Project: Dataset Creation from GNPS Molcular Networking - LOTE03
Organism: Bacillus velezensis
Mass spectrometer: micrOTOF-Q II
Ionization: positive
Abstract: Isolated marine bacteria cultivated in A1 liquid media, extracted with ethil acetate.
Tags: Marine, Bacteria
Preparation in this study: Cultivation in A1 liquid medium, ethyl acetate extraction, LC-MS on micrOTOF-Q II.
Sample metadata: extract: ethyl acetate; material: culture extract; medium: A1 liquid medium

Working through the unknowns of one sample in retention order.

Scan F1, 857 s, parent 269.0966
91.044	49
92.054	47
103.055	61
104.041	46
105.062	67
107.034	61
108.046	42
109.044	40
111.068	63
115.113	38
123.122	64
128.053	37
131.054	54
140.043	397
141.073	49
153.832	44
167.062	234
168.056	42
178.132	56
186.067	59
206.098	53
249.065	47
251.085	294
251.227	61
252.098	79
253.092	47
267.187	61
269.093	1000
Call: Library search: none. No confident formula. Mass differences fit H2O to 251.085. Low-mass fragments fit 115.113 C7H15O+, 103.055 C8H7+.

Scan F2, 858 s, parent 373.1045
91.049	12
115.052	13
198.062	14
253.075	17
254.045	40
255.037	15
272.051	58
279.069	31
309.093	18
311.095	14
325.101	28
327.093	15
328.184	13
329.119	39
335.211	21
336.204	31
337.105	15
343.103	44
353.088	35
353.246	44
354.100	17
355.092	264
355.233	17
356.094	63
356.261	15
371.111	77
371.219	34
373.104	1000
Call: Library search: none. Tentative formulas, best first: C16H16F3N2O5+, score 0.16; C10H21N4O9S+, score 0.11. Mass differences fit H2O to 355.092, CH4S to 325.101.

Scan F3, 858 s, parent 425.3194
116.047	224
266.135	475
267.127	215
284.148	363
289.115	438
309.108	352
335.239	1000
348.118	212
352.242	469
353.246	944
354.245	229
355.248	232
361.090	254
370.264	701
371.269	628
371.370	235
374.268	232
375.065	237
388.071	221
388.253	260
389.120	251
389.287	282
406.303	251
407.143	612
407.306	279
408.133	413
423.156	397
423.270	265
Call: Peaks explained: 407.306 C27H39N2O+, 371.269 C23H35N2O2+, 354.245 C23H32NO2+, 353.246 C24H33O2+, 335.239 C24H31O+. Tentative composition C27H41N2O2+. Much of the strong signal is not assigned to this ion.

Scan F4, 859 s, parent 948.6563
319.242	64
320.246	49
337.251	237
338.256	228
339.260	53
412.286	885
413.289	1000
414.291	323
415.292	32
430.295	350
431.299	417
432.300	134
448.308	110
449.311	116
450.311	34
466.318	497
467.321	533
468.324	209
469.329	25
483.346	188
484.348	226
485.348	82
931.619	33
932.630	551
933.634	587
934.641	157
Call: [2M+NH4]+ of C26H43NO6, probably glycocholic acid, CC(CCC(=O)NCC(=O)O)C1CCC2C3C(O)CC4CC(O)CCC4(C)C3CC(O)C12C. Likely class: Steroids and steroid derivatives. Another ion of the same compound would help confirm this. Confidence 0.83.

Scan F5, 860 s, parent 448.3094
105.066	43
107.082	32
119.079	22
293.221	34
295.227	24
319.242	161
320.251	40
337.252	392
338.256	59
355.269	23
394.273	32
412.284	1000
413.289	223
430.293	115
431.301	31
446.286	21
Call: Main product ions: 412.284 C26H38NO3+, 337.252 C24H33O+, 319.242 C24H31+. Tentatively glycocholic acid, CC(CCC(=O)NCC(=O)O)C1CCC2C3C(O)CC4CC(O)CCC4(C)C3CC(O)C12C or a related isomer (C26H43NO6, [M+H-H2O]+). Likely class: Steroids and steroid derivatives. Confidence 0.64.
Chance of each structure for C26H43NO6 [M+H-H2O]+: CC(CCC(=O)NCC(=O)O)C1CCC2C3CC(O)C4CC(O)CCC4(C)C3CC(O)C12C, p=0.10; glycocholic acid, CC(CCC(=O)NCC(=O)O)C1CCC2C3C(O)CC4CC(O)CCC4(C)C3CC(O)C12C, p=0.08; none of these, p=0.82

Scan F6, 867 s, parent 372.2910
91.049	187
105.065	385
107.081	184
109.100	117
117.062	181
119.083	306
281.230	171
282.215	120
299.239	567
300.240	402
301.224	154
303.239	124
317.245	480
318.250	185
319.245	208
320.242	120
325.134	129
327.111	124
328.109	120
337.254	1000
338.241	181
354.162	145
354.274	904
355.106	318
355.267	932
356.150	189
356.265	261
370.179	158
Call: Main product ions: 337.254 C24H33O+, 299.239 C21H31O+. Ion formula C24H38NO2+; adduct and structure open. Much of the strong signal is not assigned to this ion.

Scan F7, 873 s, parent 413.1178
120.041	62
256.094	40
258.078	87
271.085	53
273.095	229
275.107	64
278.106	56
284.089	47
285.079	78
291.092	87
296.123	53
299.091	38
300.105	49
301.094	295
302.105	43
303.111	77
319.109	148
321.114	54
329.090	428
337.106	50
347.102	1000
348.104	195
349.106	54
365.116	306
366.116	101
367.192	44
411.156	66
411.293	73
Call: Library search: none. Tentative formulas, best first: C21H21N2O5S+, score 0.24.

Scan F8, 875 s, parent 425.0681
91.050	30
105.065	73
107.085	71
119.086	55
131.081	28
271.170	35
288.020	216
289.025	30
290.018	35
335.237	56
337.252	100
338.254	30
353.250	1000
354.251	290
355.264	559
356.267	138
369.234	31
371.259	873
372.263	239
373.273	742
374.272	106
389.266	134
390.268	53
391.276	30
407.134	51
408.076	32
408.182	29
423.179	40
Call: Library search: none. No confident formula. Low-mass fragments fit 119.086 C9H11+, 107.085 C8H11+, 105.065 C3H9N2O2+.

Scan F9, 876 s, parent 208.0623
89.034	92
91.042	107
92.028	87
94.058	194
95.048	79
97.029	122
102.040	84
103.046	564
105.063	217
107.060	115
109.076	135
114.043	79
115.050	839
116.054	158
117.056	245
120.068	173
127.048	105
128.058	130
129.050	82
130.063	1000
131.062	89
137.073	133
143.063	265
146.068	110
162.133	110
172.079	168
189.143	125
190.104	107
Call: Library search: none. No confident formula.

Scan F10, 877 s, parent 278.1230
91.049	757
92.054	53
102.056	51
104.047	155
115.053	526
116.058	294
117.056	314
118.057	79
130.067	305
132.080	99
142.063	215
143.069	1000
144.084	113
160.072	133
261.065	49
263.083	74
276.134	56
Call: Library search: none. No confident formula. Low-mass fragments fit 102.056 C4H8NO2+.

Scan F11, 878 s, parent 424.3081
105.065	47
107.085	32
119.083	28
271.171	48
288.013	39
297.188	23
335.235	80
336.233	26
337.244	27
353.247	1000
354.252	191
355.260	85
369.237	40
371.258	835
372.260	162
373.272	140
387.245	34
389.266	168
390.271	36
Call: Assigned ions: 389.266 C24H37O4+, 371.258 C24H35O3+, 353.247 C24H33O2+, 335.235 C24H31O+. Likely 7-Ketodeoxycholic acid, CC(CCC(=O)O)C1CCC2C3C(=O)CC4CC(O)CCC4(C)C3CC(O)C12C or a close isomer (C24H38O5, [M+NH4]+). Confidence 0.83.
Chance of each structure for C24H38O5 [M+NH4]+: 7-Ketodeoxycholic acid, CC(CCC(=O)O)C1CCC2C3C(=O)CC4CC(O)CCC4(C)C3CC(O)C12C, p=0.46; none of these, p=0.54

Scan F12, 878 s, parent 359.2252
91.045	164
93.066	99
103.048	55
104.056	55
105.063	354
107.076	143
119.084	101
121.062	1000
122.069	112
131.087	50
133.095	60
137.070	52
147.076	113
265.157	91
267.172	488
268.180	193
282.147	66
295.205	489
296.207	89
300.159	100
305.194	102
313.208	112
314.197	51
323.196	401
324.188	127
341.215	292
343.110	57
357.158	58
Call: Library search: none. No confident formula. Mass differences fit H2O to 341.215, H2O + NH3 to 324.188, 3 H2O to 305.194. Low-mass fragments fit 147.076 C5H11N2O3+.

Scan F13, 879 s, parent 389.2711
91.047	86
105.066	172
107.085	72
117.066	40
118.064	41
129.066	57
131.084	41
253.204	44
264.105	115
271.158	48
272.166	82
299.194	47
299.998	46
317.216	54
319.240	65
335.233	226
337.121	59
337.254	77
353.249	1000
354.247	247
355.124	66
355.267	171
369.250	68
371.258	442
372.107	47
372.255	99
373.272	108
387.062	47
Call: Fragment formulas: 371.258 C24H35O3+, 353.249 C24H33O2+, 107.085 C8H11+. C24H37O4+; most likely C24H36O4 as [M+H]+. No structure assigned. Likely class: Steroids and steroid derivatives. Confidence 0.82.
Chance of each structure for C24H36O4 [M+H]+: 3beta-Hydroxy-11-oxo-5beta-chol-8-en-24-oic Acid, CC(CCC(=O)O)C1CCC2C3=C(C(=O)CC21C)C1(C)CCC(O)CC1CC3, p=0.05; 3,12-Diketocholanic acid, CC(CCC(=O)O)C1CCC2C3CCC4CC(=O)CCC4(C)C3CC(=O)C12C, p=0.05; none of these, p=0.90

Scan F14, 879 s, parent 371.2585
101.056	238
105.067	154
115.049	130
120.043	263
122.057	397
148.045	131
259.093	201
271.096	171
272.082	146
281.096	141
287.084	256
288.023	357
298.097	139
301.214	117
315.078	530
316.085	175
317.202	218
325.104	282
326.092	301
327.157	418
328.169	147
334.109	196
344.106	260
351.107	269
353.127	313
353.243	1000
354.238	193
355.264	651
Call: Tentative composition C24H35O3+. Another ion of the same compound would help confirm this. Much of the strong signal is not assigned to this ion.

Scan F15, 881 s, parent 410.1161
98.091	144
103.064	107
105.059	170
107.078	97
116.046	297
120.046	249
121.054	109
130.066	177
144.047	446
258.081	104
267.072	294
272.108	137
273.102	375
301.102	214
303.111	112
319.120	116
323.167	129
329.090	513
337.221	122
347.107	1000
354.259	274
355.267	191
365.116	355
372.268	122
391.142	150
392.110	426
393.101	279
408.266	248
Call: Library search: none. Tentative formulas, best first: C19H19F3N3O2S+, score 0.35. Low-mass fragments fit 130.066 C9H8N+. Possible markers: 130.066 (indole methylene).

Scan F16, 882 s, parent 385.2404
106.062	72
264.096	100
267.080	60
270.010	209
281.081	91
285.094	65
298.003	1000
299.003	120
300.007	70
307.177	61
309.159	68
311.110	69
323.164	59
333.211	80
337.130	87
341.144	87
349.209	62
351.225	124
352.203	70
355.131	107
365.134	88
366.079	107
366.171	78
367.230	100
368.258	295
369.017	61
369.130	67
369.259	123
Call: Tentative composition C24H33O4+. Much of the strong signal is not assigned to this ion.

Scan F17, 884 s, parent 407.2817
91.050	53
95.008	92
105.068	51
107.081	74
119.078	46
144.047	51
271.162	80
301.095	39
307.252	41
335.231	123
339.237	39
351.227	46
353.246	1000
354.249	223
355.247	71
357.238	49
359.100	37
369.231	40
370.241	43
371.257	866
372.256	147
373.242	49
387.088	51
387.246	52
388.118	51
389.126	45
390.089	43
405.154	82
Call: Assigned ions: 371.257 C24H35O3+, 355.247 C20H35O5+, 353.246 C24H33O2+. C24H39O5+; most likely C24H38O5 as [M+H]+. No structure assigned. Confidence 0.88.

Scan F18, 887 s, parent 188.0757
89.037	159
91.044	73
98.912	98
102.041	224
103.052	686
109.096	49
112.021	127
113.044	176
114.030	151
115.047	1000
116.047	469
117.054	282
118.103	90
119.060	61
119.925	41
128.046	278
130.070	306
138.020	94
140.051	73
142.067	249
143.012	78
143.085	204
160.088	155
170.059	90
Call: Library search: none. No confident formula. Mass differences fit C2H5NO2 to 113.044.

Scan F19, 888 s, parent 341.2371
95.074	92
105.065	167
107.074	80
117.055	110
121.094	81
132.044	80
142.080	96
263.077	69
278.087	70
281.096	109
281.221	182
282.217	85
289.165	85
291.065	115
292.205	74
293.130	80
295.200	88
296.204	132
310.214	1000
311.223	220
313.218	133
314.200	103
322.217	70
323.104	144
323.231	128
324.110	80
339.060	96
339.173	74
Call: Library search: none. No confident formula. Low-mass fragments fit 117.055 C5H9O3+, 105.065 C3H9N2O2+.
